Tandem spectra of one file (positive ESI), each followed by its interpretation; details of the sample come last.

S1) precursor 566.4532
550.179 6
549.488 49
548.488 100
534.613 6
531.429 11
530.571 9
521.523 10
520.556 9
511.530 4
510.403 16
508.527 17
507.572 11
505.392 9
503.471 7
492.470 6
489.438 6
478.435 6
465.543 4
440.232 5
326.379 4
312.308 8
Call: The ion is C30H65NO6P+. This scan alone may not settle the call. Some main peaks are unassigned, so the spectrum may be mixed. Elutes at 39.7 min.

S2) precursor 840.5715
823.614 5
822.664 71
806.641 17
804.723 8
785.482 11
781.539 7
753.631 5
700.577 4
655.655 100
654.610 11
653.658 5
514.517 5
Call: Best ion formula, uncertain: C46H83NO10P+. Some main peaks are unassigned, so the spectrum may be mixed. Elutes at 40.6 min.

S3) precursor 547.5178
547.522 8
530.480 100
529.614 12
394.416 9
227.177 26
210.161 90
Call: Ranked ion formulas (unconfirmed): C35H67N2O2+, score 0.75. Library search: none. Elutes at 41.9 min.

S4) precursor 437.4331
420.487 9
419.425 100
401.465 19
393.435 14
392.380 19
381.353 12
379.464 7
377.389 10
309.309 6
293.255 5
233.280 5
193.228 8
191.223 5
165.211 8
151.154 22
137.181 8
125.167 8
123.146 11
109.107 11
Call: Best ion formula, uncertain: C29H57O2+. Elutes at 43.0 min.

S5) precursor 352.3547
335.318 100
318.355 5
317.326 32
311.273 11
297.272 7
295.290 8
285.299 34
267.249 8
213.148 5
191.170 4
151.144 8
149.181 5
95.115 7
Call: The ion is C23H46NO+. This scan alone may not settle the call. Elutes at 43.5 min.

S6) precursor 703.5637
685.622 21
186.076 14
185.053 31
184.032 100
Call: Best ion formula, uncertain: C39H78N2O6P+. The selected precursor is its M+2 isotope peak. Elutes at 44.5 min.

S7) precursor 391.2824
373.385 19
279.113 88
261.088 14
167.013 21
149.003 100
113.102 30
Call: Best ion formula, uncertain: C24H39O4+. This scan alone may not settle the call. Some main peaks are unassigned, so the spectrum may be mixed. Elutes at 44.8 min.

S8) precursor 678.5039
340.351 18
185.034 19
184.039 100 C11H6NO2+
Call: Best ion formula, uncertain: C36H73NO8P+. This scan alone may not settle the call. Estimated probability 0.89. Elutes at 45.2 min.

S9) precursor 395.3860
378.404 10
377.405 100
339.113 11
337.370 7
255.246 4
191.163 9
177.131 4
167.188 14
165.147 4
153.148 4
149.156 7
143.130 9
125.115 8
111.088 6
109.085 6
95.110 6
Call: The ion is C26H51O2+. This scan alone may not settle the call. Some main peaks are unassigned, so the spectrum may be mixed. Elutes at 47.3 min.

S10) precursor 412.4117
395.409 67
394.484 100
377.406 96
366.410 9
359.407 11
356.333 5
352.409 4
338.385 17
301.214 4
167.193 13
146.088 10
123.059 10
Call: Best ion formula, uncertain: C26H54NO2+. This scan alone may not settle the call. Some main peaks are unassigned, so the spectrum may be mixed. Elutes at 47.7 min.

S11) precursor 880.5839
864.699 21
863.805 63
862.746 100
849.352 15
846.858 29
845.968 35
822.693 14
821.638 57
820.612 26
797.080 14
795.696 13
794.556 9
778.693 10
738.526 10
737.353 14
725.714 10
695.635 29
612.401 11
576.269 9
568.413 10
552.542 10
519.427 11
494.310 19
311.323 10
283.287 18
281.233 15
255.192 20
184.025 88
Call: Best ion formula, uncertain: C45H87NO13P+. This scan alone may not settle the call. Some main peaks are unassigned, so the spectrum may be mixed. Elutes at 51.0 min.

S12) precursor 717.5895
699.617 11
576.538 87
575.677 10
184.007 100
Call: Best ion formula, uncertain: C40H82N2O6P+. This scan alone may not settle the call. Elutes at 53.8 min.

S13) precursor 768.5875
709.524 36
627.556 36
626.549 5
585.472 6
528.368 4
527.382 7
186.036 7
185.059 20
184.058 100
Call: Best ion formula, uncertain: C44H83NO7P+. Elutes at 54.6 min.

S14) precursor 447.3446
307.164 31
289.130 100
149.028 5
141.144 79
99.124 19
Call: Best ion formula, uncertain: C28H47O4+. Some main peaks are unassigned, so the spectrum may be mixed. Elutes at 55.1 min.

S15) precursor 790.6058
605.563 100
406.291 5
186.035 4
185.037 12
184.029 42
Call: Best ion formula, uncertain: C45H86NNaO6P+. This ion alone may not settle the call. Estimated probability 0.76. Elutes at 59.5 min.

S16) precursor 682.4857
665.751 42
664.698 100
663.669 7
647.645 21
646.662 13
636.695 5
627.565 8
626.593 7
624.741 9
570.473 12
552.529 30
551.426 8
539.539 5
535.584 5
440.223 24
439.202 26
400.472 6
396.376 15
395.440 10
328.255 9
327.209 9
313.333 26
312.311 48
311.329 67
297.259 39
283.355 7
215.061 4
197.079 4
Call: Best ion formula, uncertain: C38H68NO9+. Elutes at 60.6 min.

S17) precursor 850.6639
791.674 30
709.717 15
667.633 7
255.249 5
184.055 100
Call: Best ion formula, uncertain: C50H93NO7P+. This scan alone may not settle the call. Some main peaks are unassigned, so the spectrum may be mixed. Elutes at 60.7 min.

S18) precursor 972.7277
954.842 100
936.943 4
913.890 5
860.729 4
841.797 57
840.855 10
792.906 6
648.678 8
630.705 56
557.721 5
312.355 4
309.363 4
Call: Best ion formula, uncertain: C54H102NO13+. This scan alone may not settle the call. Some main peaks are unassigned, so the spectrum may be mixed. Elutes at 60.7 min.

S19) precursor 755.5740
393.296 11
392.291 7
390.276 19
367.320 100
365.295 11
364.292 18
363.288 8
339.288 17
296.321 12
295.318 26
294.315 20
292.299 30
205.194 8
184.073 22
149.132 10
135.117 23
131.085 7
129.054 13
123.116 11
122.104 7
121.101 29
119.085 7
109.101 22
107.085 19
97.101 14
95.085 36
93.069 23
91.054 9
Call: Best ion formula, uncertain: C43H81NO7P+. The selected precursor is its M+1 isotope peak. Estimated probability 0.72. Elutes at 61.0 min.

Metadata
Sample origin: Homo sapiens
Instrument: LTQ Orbitrap Velos
Method: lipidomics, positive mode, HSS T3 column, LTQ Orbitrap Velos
Treatment: icMERS-CoV infection
Time: 24 h
Extract: MPLEx chloroform phase (lipids)
Material: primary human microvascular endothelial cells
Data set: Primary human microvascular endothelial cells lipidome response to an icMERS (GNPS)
